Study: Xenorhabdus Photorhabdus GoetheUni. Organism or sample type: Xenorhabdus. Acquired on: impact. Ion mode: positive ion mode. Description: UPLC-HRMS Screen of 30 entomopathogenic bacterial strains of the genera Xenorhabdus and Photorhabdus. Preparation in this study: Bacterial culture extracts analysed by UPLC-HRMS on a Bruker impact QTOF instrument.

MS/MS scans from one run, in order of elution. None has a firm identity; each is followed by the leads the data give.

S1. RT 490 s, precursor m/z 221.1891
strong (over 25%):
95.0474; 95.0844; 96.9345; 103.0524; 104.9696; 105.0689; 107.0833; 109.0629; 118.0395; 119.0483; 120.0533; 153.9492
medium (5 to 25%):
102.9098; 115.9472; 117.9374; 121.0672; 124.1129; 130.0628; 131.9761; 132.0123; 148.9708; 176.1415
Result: Tentative composition C15H25O+. Some main peaks are unassigned, so the spectrum may be mixed.

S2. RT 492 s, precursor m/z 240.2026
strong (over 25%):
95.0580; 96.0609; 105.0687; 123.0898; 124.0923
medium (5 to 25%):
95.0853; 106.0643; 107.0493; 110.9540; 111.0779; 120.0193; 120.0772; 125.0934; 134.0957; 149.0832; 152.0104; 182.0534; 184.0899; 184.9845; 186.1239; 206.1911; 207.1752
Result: No confident match or formula.

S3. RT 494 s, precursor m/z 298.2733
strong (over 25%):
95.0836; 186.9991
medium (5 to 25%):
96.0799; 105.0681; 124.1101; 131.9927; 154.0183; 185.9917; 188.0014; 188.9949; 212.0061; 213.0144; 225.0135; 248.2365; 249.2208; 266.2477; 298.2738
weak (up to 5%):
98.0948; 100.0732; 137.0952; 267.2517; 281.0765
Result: Tentative composition C18H36NO2+. Some main peaks are unassigned, so the spectrum may be mixed.

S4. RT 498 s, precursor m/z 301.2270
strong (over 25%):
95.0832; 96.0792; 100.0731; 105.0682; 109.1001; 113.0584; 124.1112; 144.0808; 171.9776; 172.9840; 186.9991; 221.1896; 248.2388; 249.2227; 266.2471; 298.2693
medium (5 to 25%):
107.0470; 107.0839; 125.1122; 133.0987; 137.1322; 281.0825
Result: Small ions: 137.1322 C10H17+.

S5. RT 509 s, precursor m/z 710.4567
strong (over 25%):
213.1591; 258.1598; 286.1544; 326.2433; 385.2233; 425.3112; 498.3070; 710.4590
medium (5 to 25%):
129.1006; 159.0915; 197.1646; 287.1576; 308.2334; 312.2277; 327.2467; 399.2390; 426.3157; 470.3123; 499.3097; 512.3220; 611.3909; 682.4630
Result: Tentative composition C38H60N7O6+. Likely class: Carboxylic acids and derivatives.
Fragment ions: 129.1006 C6H13N2O+; 159.0915 C10H11N2+; 197.1646 C11H21N2O+; 213.1591 C11H21N2O2+; 258.1598 C15H20N3O+; 512.3220 C28H42N5O4+; 611.3909 C33H51N6O5+ (loss of C5H9NO); 682.4630 C37H60N7O5+ (loss of CO); 710.4590 C38H60N7O6+ (precursor)

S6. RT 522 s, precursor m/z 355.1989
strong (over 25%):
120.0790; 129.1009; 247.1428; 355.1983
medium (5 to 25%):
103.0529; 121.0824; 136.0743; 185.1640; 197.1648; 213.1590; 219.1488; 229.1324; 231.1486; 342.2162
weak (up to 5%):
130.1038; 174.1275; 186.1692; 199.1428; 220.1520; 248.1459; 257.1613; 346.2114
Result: Tentative composition C21H27N2O3+.
Fragment ions: 103.0529 C8H7+; 120.0790 C8H10N+; 129.1009 C6H13N2O+; 136.0743 C8H10NO+; 174.1275 C12H16N+; 185.1640 C10H21N2O+; 197.1648 C11H21N2O+; 213.1590 C11H21N2O2+; 219.1488 C13H19N2O+; 229.1324 C14H17N2O+; 231.1486 C14H19N2O+; 247.1428 C14H19N2O2+; 257.1613 C16H21N2O+ (loss of C5H6O2); 355.1983 C21H27N2O3+ (precursor)

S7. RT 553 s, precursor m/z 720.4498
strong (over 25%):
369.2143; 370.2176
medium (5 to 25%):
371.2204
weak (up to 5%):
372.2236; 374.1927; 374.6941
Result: Tentative formulas, best first: C36H66NO13+ (96% of fragment height).

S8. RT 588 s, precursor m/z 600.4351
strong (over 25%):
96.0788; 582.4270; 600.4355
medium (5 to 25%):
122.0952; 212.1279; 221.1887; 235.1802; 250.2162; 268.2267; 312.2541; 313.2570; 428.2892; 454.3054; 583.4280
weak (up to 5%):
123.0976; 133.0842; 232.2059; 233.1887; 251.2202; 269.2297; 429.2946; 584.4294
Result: Tentative formulas, best first: C35H58N3O5+ (94% of fragment height).

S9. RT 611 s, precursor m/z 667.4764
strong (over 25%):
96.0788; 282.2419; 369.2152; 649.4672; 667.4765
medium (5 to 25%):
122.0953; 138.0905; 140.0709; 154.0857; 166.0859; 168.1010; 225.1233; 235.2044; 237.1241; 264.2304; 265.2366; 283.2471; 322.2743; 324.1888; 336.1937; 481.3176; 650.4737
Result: Mass differences fit H2O to 649.4672. Small ions: 140.0709 C7H10NO2+. Tentative formulas, best first: C37H68N2O6P+ (100% of fragment height).

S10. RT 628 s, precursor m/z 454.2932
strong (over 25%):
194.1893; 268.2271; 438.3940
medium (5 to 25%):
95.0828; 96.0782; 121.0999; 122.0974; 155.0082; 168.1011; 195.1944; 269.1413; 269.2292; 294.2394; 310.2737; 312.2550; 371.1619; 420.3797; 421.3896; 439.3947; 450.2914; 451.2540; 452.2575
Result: A weak lead: LPE 16:0, C21H44NO7P, [M+H]+. A better scan would help confirm this.
Fragment ions: 95.0828 C7H11+; 96.0782 C6H10N+; 121.0999 C9H13+; 155.0082 C3H8O5P+; 168.1011 C9H14NO2+; 194.1893 C13H24N+; 268.2271 C16H30NO2+; 294.2394 C18H32NO2+; 310.2737 C19H36NO2+

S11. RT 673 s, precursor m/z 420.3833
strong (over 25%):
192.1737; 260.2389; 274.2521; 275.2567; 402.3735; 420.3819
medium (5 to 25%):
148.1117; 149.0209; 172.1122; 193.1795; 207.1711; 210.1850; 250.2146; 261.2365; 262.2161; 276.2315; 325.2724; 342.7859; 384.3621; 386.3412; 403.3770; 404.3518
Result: Tentative composition C27H50NO2+.
Fragment ions: 148.1117 C10H14N+; 172.1122 C12H14N+; 192.1737 C13H22N+; 207.1711 C14H23O+; 210.1850 C13H24NO+; 250.2146 C16H28NO+; 262.2161 C17H28NO+; 274.2521 C19H32N+; 276.2315 C18H30NO+; 384.3621 C27H46N+ (loss of 2 H2O); 386.3412 C26H44NO+ (loss of CH6O); 402.3735 C27H48NO+ (loss of H2O); 404.3518 C26H46NO2+ (loss of CH4); 420.3819 C27H50NO2+ (precursor)

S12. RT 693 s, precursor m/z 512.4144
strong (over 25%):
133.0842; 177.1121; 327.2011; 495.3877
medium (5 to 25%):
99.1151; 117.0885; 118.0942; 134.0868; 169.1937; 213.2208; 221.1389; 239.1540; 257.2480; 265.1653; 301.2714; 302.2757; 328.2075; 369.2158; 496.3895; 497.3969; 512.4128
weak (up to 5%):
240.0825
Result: [M+NH4]+ of C26H54O8; a weak lead is Dodecylheptaglycol, CCCCCCCCCCCCOCCOCCOCCOCCOCCOCCOCCO or something close to it. Likely class: Organooxygen compounds.
Fragment ions: 99.1151 C7H15+; 117.0885 C6H13O2+; 133.0842 C6H13O3+; 169.1937 C12H25+; 177.1121 C8H17O4+; 213.2208 C14H29O+; 257.2480 C16H33O2+; 327.2011 C14H31O8+; 495.3877 C26H55O8+ (loss of NH3); 512.4128 C26H58NO8+ (precursor)
Ranked candidates for C26H54O8 [M+NH4]+: Dodecylheptaglycol, CCCCCCCCCCCCOCCOCCOCCOCCOCCOCCOCCO (0.61); something else (0.39)

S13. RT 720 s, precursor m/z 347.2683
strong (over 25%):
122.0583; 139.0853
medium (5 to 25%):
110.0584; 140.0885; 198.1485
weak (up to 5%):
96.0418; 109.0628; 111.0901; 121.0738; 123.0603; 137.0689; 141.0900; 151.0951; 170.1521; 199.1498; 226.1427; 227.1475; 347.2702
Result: Tentative composition C21H35N2O2+.
Fragment ions: 110.0584 C6H8NO+; 122.0583 C7H8NO+; 139.0853 C7H11N2O+; 198.1485 C11H20NO2+

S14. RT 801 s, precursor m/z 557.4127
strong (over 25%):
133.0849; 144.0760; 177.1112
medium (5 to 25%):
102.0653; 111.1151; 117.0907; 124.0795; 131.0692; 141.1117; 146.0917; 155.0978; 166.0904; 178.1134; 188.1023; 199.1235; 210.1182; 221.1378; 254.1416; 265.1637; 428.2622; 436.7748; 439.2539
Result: Small ions: 111.1151 C8H15+.

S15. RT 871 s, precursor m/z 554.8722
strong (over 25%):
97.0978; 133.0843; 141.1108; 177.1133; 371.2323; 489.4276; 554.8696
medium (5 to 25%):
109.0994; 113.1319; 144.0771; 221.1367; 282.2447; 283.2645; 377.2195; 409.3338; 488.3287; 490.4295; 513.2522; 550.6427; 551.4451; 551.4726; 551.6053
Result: Small ions: 113.1319 C8H17+.

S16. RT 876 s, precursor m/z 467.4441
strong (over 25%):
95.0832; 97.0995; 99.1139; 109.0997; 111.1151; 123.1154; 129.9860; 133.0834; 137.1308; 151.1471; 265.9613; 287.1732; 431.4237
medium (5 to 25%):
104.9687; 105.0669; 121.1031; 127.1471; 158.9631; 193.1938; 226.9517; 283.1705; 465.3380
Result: Likely formula C30H58O3 ([M+H]+, ion C30H59O3+).
Fragment ions: 95.0832 C7H11+; 97.0995 C7H13+; 109.0997 C8H13+; 111.1151 C8H15+; 123.1154 C9H15+; 127.1471 C9H19+; 137.1308 C10H17+; 151.1471 C11H19+; 193.1938 C14H25+; 431.4237 C30H55O+ (loss of 2 H2O)

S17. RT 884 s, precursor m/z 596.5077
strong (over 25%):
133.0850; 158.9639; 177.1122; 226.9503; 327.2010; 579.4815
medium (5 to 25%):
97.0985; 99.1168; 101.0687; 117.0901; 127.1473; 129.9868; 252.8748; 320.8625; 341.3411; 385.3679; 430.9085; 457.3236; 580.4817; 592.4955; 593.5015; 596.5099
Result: Tentative composition C32H70NO8+.
Fragment ions: 97.0985 C7H13+; 99.1168 C7H15+; 117.0901 C6H13O2+; 127.1473 C9H19+; 579.4815 C32H67O8+ (loss of NH3)
Ranked candidates for C32H66O8 [M+NH4]+: CCCCCCCCCCCCCCCCCCOCCOCCOCCOCCOCCOCCOCCO (0.38); CCCCCCCCCCCCOCCOCCOCCOCCOCCOCCOCCOCCCCCC (0.08); CCCCCCCCCCCCCOCCOCCOCCOCCOCCOCCOCCOCCCCC (0.04); something else (0.50)
